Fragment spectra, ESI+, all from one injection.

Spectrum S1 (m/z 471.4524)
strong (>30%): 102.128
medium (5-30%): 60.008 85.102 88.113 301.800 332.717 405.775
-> Formula candidates: C28H59N2O3+ (score 0.56, explains 54%). If right, neutral C28H58N2O3, [M+H]+. If C28H59N2O3+: assigned ions: 102.128 C6H16N+, 88.113 C5H14N+, 85.102 C6H13+, 60.008 CH2NO2+. It comes off at 2.1 min. Energy setting: 40.

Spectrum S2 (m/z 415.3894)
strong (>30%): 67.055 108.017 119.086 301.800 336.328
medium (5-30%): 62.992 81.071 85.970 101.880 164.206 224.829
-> Tentative composition C24H51N2O3+. This ion alone may not settle the call. (p = 0.70). It comes off at 2.1 min. Energy setting: 40.
Peak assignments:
  336.328 C22H42NO+ loss of C2H9NO2
  119.086 C9H11+
  81.071 C6H9+
  67.055 C5H7+

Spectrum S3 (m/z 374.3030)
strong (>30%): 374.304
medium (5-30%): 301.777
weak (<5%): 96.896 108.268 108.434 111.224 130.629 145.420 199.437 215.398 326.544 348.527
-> The ion is C22H41NNaO2+. This ion alone may not settle the call. It comes off at 2.1 min. Energy setting: 40.

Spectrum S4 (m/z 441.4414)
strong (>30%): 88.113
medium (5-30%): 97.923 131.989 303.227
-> Tentative composition C27H57N2O2+. (p = 0.52). It comes off at 2.0 min. Energy setting: 40.
Peak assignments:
  88.113 C5H14N+

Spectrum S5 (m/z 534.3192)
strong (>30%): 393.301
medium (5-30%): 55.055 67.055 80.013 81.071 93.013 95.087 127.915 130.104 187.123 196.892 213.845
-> The ion is C26H49NO8P+. It comes off at 2.0 min. Energy setting: 40.

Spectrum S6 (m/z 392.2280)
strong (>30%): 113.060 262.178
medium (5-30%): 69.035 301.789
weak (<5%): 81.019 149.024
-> Tentatively C=C(C)C(=O)OCCOCCOCCOCCOCCOC(=O)C(=C)C (C18H30O8, [M+NH4]+). (p = 0.57) The spectrum may be mixed. It comes off at 2.1 min. Energy setting: 40.
Peak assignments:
  149.024 C8H5O3+
  113.060 C6H9O2+
  69.035 C4H5O+
Candidates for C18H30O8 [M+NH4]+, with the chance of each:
  C=C(C)C(=O)OCCOCCOCCOCCOCCOC(=O)C(=C)C 57%
  something else 43%

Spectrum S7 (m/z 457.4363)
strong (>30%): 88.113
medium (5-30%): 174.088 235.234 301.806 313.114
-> Small ions: 174.088 C6H12N3O3+, 88.113 C5H14N+. Formula candidates: C27H57N2O3+ (score 0.44, explains 43%). It comes off at 2.1 min. Energy setting: 40.

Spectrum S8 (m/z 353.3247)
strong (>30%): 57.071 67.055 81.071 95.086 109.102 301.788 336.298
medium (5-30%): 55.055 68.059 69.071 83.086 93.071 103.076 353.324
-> The ion is C22H42NO2+. What was isolated is the M+1 isotope of that ion. (p = 0.94). It comes off at 2.1 min. Energy setting: 40.

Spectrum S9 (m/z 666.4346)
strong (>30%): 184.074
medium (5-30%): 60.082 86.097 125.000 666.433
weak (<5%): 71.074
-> Tentatively the lipid PC 25:1;O2 (C33H64NO10P, [M+H]+). (p = 0.70). It comes off at 2.0 min. Energy setting: 40.
Peak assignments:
  666.433 C33H65NO10P+ (precursor)
  184.074 C5H15NO4P+
  125.000 C2H6O4P+
  86.097 C5H12N+
  60.082 C3H10N+

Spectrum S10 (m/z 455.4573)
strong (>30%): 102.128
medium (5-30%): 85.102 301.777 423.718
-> Tentative composition C28H59N2O2+. (p = 0.59). It comes off at 2.0 min. Energy setting: 40.
Peak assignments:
  102.128 C6H16N+
  85.102 C6H13+

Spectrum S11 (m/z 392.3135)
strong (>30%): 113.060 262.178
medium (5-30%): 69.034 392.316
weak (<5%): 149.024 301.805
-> Small ions: 113.060 C6H9O2+, 69.034 C4H5O+. It comes off at 2.1 min. Energy setting: 40.

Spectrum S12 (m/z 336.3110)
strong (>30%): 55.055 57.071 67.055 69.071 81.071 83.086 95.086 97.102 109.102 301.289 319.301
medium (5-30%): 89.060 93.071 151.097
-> Ion C18H42NO4+, likely [M+NH4]+ of C18H38O4; structure open. (p = 0.77) The spectrum may be mixed. It comes off at 2.0 min. Energy setting: 40.
Peak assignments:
  151.097 C6H15O4+ loss of C12H27N
  109.102 C8H13+
  97.102 C7H13+
  95.086 C7H11+
  93.071 C7H9+
  83.086 C6H11+
  81.071 C6H9+
  69.071 C5H9+
  67.055 C5H7+
  57.071 C4H9+
  55.055 C4H7+

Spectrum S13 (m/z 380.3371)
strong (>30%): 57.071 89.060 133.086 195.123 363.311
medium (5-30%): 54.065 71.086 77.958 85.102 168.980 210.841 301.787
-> Likely 3,6,9,12-Tetraoxatetracosan-1-ol, CCCCCCCCCCCCOCCOCCOCCOCCO or a close isomer (C20H42O5, [M+NH4]+). Likely class: Organooxygen compounds. (p = 0.77). It comes off at 2.0 min. Energy setting: 40.
Peak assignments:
  195.123 C8H19O5+ loss of C12H27N
  85.102 C6H13+
  71.086 C5H11+
  57.071 C4H9+
Candidates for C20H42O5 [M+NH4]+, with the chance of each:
  3,6,9,12-Tetraoxatetracosan-1-ol, CCCCCCCCCCCCOCCOCCOCCOCCO 77%
  2-[2-[2-[2-(5-methylundecoxy)ethoxy]ethoxy]ethoxy]ethanol, CCCCCCC(C)CCCCOCCOCCOCCOCCO 5%
  something else 18%

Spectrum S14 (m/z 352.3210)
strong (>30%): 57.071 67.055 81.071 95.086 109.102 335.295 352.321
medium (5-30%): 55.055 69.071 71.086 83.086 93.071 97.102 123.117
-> The ion is C22H42NO2+. Likely class: Fatty Acyls. (p = 1.00). It comes off at 2.1 min. Energy setting: 40.
Peak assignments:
  352.321 C22H42NO2+ (precursor)
  123.117 C9H15+
  109.102 C8H13+
  97.102 C7H13+
  95.086 C7H11+
  93.071 C7H9+
  83.086 C6H11+
  81.071 C6H9+
  71.086 C5H11+
  69.071 C5H9+
  67.055 C5H7+
  57.071 C4H9+
  55.055 C4H7+

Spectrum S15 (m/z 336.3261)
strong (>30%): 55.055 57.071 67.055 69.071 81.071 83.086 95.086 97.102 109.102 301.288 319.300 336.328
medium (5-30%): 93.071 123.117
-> Tentatively the lipid FA 22:2 amide (C22H41NO, [M+H]+). (p = 0.92). It comes off at 2.0 min. Energy setting: 40.
Peak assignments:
  336.328 C22H42NO+ (precursor)
  123.117 C9H15+
  109.102 C8H13+
  97.102 C7H13+
  95.086 C7H11+
  93.071 C7H9+
  83.086 C6H11+
  81.071 C6H9+
  69.071 C5H9+
  67.055 C5H7+
  57.071 C4H9+
  55.055 C4H7+

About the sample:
Source: Homo sapiens; Rickettsia parkeri
MS platform: Thermo Q Exactive HF hybrid Orbitrap
Material: A549 cells
Strain: A549
Treatment: Rickettsia parkeri infection
Time: 4 days
Project: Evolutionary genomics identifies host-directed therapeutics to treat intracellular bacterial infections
